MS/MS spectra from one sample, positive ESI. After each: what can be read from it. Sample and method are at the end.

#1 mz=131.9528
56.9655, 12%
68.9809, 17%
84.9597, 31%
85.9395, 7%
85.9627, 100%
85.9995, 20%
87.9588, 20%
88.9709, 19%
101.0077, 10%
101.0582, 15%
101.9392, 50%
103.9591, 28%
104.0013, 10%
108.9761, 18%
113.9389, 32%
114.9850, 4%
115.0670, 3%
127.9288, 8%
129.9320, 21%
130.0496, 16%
Reads as inorganic or metal-containing ion. Confidence 0.80. Retention time: 1.7 min.

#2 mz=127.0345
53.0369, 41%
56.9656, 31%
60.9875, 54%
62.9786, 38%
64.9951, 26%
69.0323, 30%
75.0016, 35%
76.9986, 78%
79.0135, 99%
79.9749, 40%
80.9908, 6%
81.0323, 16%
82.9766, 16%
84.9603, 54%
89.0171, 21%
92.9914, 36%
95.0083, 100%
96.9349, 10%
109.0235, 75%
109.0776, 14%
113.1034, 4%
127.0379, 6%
Probably not a sample metabolite as such: magnesium adduct ion, MgC3H7N2O2+. Confidence 0.71. Retention time: 1.7 min.

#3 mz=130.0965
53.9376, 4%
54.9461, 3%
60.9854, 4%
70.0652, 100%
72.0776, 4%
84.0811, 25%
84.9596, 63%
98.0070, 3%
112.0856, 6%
Best ion formula, uncertain: C5H12N3O+. Confidence 0.68. Retention time: 1.7 min.
Annotated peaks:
70.0652: C4H8N+
112.0856: C5H10N3+

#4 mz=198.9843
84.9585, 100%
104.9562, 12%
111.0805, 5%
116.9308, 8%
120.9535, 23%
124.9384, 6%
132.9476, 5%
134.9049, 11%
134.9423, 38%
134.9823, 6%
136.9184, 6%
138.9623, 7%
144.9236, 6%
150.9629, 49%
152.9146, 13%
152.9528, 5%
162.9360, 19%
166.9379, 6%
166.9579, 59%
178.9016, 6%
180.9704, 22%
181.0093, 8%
Reads as inorganic or metal-containing ion. Confidence 0.80. Retention time: 1.8 min.

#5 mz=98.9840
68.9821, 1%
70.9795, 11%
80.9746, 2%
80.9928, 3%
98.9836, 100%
Reads as inorganic or metal-containing ion. Confidence 0.80. Retention time: 1.8 min.

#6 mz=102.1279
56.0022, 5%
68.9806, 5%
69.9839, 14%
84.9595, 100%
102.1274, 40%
The ion is C6H16N+. This scan alone may not settle the call. Much of the strong signal is not assigned to this ion. Retention time: 2.0 min.

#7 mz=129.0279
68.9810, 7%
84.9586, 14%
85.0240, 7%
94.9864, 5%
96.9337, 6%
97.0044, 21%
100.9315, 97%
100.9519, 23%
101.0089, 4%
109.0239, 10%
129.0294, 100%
Reads as inorganic or metal-containing ion. Confidence 0.80. Retention time: 2.0 min.

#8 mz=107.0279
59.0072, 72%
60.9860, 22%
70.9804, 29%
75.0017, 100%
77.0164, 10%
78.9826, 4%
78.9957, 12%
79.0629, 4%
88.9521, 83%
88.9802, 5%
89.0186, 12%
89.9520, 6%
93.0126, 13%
Precursor loses C2H4 to 78.9957, CH4O to 75.0017, C2H6O to 60.9860. Retention time: 2.0 min.

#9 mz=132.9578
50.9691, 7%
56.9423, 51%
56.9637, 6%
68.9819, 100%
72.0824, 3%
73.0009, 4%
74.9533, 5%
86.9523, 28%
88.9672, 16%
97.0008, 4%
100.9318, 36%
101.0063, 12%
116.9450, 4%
Reads as inorganic or metal-containing ion. Confidence 0.80. Retention time: 2.0 min.

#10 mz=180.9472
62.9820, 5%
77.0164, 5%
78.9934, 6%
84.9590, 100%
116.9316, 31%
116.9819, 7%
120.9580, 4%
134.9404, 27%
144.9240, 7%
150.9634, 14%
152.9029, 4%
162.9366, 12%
Reads as inorganic or metal-containing ion. Confidence 0.80. Retention time: 2.1 min.

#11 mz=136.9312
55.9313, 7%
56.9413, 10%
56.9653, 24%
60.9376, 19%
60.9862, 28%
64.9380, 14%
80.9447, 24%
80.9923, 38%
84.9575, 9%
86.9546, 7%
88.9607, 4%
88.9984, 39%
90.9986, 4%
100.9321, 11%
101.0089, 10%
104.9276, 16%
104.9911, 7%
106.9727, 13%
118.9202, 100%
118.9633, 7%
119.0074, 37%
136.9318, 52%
Reads as inorganic or metal-containing ion. Confidence 0.80. Retention time: 2.1 min.

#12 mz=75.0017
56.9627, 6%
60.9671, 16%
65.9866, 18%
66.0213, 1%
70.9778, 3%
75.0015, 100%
Reads as inorganic or metal-containing ion. Confidence 0.80. Retention time: 2.1 min.

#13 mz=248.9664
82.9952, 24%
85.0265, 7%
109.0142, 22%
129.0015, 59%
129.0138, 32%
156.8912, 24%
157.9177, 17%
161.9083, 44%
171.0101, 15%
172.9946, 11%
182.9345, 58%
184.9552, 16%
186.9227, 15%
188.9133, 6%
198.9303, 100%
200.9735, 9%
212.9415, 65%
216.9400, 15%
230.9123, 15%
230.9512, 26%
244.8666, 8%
Reads as inorganic or metal-containing ion. This scan alone may not settle the call. Confidence 0.54. Retention time: 2.1 min.

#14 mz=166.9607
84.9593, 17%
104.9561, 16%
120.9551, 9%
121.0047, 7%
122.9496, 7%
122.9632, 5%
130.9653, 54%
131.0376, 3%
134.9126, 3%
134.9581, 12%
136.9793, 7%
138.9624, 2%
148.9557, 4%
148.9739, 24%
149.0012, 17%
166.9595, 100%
Reads as inorganic or metal-containing ion. Confidence 0.80. Retention time: 2.1 min.

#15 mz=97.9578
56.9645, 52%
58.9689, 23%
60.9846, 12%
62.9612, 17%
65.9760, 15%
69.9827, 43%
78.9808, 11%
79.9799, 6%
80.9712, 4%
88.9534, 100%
Reads as inorganic or metal-containing ion. Confidence 0.80. Retention time: 2.2 min.

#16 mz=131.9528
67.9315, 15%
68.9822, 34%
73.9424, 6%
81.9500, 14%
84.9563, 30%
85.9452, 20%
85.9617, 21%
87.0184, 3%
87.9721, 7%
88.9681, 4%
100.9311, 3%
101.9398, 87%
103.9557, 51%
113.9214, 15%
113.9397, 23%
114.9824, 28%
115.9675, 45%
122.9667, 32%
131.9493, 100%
Reads as inorganic or metal-containing ion. Confidence 0.80. Retention time: 2.2 min.

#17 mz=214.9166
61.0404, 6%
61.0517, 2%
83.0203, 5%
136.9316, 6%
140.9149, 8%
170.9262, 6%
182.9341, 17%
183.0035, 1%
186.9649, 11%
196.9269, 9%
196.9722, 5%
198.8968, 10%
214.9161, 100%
Precursor loses CO2 to 170.9262, C2H2O3 to 140.9149. Retention time: 2.2 min.

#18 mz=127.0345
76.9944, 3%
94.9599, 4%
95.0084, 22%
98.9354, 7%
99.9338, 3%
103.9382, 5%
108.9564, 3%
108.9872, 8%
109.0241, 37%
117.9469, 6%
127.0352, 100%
Probably not a sample metabolite as such: magnesium adduct ion, MgC3H7N2O2+. This scan alone may not settle the call. Confidence 0.58. Retention time: 2.3 min.

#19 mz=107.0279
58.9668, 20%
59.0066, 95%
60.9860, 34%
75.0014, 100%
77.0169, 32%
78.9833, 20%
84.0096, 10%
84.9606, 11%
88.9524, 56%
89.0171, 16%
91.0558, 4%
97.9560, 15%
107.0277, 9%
Precursor loses H2O to 89.0171, CH2O to 77.0169, CH4O to 75.0014, C2H6O to 60.9860. Retention time: 2.5 min.

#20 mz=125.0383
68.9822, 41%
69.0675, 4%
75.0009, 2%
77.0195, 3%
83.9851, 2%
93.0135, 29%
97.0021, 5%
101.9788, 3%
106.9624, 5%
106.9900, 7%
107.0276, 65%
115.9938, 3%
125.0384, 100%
Probably not a sample metabolite as such: aluminium adduct ion, AlC2H10O4+. Confidence 0.56. Retention time: 2.5 min.

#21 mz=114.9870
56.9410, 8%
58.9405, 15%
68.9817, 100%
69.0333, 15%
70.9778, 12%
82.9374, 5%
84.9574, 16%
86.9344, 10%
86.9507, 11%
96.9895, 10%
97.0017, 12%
Reads as inorganic or metal-containing ion. Confidence 0.80. Retention time: 2.5 min.

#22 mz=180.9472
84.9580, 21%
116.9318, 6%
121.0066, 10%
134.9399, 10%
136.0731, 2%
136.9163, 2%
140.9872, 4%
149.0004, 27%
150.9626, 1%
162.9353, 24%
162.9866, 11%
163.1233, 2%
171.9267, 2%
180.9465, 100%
Reads as inorganic or metal-containing ion. This scan alone may not settle the call. Confidence 0.73. Retention time: 2.6 min.

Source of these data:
Mass spectrometer: 6545 Q-TOF LC/MS
Run type: blank
Title: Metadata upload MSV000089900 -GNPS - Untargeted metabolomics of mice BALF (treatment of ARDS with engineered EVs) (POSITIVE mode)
